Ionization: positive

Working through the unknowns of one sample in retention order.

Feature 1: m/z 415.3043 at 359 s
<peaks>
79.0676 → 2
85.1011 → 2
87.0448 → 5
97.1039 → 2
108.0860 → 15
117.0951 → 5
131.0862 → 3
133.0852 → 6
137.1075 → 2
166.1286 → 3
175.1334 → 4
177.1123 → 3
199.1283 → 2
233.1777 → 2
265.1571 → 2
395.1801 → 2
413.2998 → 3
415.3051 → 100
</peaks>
Small ions: 137.1075 C8H13N2+, 131.0862 C10H11+, 87.0448 C4H7O2+, 85.1011 C6H13+. No formula scored well. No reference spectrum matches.

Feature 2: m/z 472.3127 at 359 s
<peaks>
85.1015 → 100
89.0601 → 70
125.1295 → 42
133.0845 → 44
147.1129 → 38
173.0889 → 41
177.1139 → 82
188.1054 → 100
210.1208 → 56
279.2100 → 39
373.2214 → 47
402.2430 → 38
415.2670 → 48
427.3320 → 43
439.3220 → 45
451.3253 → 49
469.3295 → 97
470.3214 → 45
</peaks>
Tentative composition C21H46NO10+. The call may need more than this one scan.

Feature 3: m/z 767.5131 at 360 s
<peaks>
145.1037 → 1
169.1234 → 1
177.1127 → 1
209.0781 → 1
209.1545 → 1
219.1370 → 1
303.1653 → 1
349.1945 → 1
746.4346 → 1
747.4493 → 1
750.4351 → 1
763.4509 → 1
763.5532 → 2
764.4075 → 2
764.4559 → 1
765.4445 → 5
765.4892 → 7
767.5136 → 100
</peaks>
Tentative composition C37H76NaO14+. Another ion of the same compound would help confirm this.

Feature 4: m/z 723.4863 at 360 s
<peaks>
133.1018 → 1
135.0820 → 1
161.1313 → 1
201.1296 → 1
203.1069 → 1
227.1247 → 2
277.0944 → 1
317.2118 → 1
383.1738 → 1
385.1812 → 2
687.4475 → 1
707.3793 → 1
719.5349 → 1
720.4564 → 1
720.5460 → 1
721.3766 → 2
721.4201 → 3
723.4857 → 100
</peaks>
Tentative composition C35H72NaO13+. Another ion of the same compound would help confirm this.

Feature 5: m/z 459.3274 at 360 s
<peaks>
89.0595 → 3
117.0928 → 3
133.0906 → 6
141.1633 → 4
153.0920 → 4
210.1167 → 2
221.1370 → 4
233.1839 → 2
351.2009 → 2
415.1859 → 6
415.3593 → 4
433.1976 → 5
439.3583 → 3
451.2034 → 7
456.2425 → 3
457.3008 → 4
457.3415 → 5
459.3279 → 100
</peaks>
Small ions: 141.1633 C10H21+, 89.0595 C4H9O2+. Often a marker: 89.0595 (polyethylene glycol unit); isomers are possible. No formula scored well. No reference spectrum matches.

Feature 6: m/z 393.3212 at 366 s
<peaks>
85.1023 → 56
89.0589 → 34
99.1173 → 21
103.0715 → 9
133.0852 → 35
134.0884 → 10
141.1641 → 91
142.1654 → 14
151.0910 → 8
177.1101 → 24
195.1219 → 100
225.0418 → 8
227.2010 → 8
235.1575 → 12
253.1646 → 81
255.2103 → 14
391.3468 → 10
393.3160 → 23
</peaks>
Small ions: 141.1641 C10H21+, 99.1173 C7H15+. No formula scored well. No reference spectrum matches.

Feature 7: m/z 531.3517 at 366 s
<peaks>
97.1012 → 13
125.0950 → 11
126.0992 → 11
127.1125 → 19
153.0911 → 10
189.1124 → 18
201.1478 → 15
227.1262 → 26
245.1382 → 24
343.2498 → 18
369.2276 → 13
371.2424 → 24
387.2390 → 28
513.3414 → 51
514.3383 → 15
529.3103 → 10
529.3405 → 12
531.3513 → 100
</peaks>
Tentative composition C28H51O9+.
Peak formulas, by exact mass: m/z 531.3513 C28H51O9+ precursor | m/z 513.3414 C28H49O8+ | m/z 387.2390 C20H35O7+ | m/z 371.2424 C20H35O6+ | m/z 369.2276 C20H33O6+ | m/z 343.2498 C19H35O5+ | m/z 245.1382 C12H21O5+ | m/z 201.1478 C11H21O3+ | m/z 189.1124 C9H17O4+ | m/z 153.0911 C9H13O2+ | m/z 127.1125 C8H15O+ | m/z 97.1012 C7H13+

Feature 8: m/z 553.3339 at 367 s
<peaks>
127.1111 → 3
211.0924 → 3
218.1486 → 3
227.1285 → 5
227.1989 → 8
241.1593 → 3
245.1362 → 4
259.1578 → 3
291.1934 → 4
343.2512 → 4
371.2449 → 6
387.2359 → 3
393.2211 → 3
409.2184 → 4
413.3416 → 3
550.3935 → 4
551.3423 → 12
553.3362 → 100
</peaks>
Tentative composition C30H49O9+. This scan alone may not settle the call.

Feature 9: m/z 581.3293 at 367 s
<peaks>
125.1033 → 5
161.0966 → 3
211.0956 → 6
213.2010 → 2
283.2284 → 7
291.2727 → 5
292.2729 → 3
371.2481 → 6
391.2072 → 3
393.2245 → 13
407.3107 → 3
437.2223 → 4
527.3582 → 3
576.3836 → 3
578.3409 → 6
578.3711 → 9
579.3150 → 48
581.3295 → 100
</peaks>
Composition C29H50NaO10+; not identified further. This scan alone may not settle the call.

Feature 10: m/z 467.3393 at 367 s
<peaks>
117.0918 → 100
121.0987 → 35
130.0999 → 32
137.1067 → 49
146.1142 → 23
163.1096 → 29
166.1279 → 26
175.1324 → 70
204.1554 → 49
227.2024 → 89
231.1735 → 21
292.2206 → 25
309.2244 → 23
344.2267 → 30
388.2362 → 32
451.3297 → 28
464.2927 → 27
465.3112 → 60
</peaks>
Small ions: 117.0918 C6H13O2+. No formula scored well. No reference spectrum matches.

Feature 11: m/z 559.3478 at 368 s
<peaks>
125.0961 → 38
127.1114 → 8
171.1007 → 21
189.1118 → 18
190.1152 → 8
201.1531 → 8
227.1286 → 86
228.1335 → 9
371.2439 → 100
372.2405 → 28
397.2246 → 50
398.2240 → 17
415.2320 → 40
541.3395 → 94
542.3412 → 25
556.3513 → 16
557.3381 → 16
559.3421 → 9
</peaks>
Tentative composition C29H51O10+.
Peak formulas, by exact mass: m/z 559.3421 C29H51O10+ precursor | m/z 541.3395 C29H49O9+ | m/z 415.2320 C21H35O8+ | m/z 371.2439 C20H35O6+ | m/z 227.1286 C12H19O4+ | m/z 189.1118 C9H17O4+ | m/z 127.1114 C8H15O+ | m/z 125.0961 C8H13O+

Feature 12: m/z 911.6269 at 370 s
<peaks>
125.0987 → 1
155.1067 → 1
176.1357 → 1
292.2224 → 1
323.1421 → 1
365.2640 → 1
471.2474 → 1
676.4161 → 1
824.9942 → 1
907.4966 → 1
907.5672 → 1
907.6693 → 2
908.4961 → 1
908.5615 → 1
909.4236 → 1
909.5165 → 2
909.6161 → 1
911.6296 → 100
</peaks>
Tentative composition C45H92NaO16+. Another ion of the same compound would help confirm this.

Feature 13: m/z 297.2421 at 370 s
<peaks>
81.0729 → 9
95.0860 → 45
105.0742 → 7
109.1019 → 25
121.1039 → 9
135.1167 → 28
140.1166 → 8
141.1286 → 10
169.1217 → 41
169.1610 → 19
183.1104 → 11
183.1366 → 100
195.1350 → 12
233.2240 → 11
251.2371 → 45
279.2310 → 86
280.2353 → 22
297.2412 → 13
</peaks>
Composition C18H33O3+; not identified further. This scan alone may not settle the call.
Peak formulas, by exact mass: m/z 297.2412 C18H33O3+ precursor | m/z 279.2310 C18H31O2+ | m/z 251.2371 C17H31O+ | m/z 169.1217 C10H17O2+ | m/z 135.1167 C10H15+ | m/z 109.1019 C8H13+ | m/z 95.0860 C7H11+

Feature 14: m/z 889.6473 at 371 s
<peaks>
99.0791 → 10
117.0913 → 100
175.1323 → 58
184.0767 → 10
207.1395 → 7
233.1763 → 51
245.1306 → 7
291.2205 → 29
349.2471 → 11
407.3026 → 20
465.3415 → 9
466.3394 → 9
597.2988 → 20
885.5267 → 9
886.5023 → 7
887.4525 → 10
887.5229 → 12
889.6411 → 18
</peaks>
Likely CC(O)COC(C)COC(C)COC(C)COC(C)COC(C)COC(C)COC(C)COC(C)COC(C)COC(C)COC(C)COC(C)COC(C)COC(C)CO (C45H92O16, [M+H]+).
Peak formulas, by exact mass: m/z 889.6411 C45H93O16+ precursor | m/z 465.3415 C24H49O8+ | m/z 407.3026 C21H43O7+ | m/z 175.1323 C9H19O3+ | m/z 117.0913 C6H13O2+
Structure candidates for C45H92O16 [M+H]+, most likely first: CC(O)COC(C)COC(C)COC(C)COC(C)COC(C)COC(C)COC(C)COC(C)COC(C)COC(C)COC(C)COC(C)COC(C)COC(C)CO 0.71 | something else 0.29

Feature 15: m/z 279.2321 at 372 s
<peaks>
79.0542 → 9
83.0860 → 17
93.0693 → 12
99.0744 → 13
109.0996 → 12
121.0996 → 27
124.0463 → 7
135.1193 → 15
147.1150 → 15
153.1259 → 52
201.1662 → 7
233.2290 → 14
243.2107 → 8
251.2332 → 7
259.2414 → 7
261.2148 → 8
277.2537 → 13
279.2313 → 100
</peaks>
Tentative composition C18H31O2+.

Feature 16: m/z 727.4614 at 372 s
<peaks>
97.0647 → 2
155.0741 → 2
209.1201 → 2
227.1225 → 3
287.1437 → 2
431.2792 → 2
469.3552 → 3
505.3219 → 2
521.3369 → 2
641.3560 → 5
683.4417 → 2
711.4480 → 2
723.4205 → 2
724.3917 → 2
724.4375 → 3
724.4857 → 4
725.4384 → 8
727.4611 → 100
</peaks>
Tentative composition C39H67O12+. This scan alone may not settle the call.

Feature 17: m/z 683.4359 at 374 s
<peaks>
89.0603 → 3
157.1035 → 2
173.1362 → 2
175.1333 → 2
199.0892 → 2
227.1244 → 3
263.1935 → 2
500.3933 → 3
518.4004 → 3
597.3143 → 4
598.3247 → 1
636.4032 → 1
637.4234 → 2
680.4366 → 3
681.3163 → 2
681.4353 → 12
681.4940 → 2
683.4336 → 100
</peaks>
Tentative composition C37H63O11+. This scan alone may not settle the call.

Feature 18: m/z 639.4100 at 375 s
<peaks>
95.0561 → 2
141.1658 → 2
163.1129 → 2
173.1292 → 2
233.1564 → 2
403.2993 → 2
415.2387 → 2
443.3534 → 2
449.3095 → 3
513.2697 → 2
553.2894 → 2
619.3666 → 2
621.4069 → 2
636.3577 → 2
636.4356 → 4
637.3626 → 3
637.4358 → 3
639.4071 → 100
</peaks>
Tentative composition C33H60NaO10+. This scan alone may not settle the call.

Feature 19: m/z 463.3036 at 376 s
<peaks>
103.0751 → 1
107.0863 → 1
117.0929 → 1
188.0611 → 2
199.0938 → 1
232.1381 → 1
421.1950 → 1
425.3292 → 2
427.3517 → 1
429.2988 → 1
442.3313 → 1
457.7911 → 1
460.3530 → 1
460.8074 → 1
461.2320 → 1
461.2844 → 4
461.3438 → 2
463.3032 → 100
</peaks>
Composition C25H44NaO6+; not identified further. Another ion of the same compound would help confirm this.

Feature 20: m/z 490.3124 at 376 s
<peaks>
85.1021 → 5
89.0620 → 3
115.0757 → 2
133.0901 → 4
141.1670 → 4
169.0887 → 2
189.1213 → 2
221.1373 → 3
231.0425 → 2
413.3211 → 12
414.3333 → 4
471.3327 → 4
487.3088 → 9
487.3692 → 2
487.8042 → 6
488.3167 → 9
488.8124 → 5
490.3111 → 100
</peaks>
Small ions: 115.0757 C6H11O2+. No formula scored well. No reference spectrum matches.

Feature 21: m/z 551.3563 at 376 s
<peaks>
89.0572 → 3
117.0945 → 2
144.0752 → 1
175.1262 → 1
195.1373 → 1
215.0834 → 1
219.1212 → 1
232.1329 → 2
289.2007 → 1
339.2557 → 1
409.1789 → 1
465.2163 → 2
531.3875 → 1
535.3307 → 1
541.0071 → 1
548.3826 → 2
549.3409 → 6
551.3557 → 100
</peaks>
Tentative composition C29H52NaO8+. Another ion of the same compound would help confirm this.

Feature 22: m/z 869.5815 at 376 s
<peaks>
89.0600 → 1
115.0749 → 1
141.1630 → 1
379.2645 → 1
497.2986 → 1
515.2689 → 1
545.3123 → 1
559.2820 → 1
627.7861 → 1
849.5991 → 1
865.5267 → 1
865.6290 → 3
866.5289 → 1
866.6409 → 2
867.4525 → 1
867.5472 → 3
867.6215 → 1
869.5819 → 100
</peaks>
Tentative composition C42H86NaO16+. Another ion of the same compound would help confirm this.

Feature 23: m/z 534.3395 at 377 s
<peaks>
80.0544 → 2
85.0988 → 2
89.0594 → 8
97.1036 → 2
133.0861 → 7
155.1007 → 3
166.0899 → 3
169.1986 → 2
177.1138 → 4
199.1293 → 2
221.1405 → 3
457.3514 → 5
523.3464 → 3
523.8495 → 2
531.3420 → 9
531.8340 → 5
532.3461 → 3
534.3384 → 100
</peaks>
Small ions: 133.0861 C6H13O3+, 89.0594 C4H9O2+. Often a marker: 133.0861 (polyethylene glycol unit), 89.0594 (polyethylene glycol unit); isomers are possible. No formula scored well. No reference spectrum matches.

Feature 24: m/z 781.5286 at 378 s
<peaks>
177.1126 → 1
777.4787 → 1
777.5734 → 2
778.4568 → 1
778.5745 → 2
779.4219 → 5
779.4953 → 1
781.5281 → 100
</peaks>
Tentative composition C38H78NaO14+. Another ion of the same compound would help confirm this.

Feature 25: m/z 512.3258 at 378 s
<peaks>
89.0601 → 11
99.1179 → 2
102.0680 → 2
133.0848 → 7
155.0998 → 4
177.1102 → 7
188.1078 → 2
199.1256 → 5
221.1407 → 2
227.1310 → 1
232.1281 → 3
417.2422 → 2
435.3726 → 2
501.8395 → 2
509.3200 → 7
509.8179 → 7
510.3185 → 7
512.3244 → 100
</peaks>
Small ions: 89.0601 C4H9O2+. Often a marker: 89.0601 (polyethylene glycol unit); isomers are possible. No formula scored well. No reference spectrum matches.
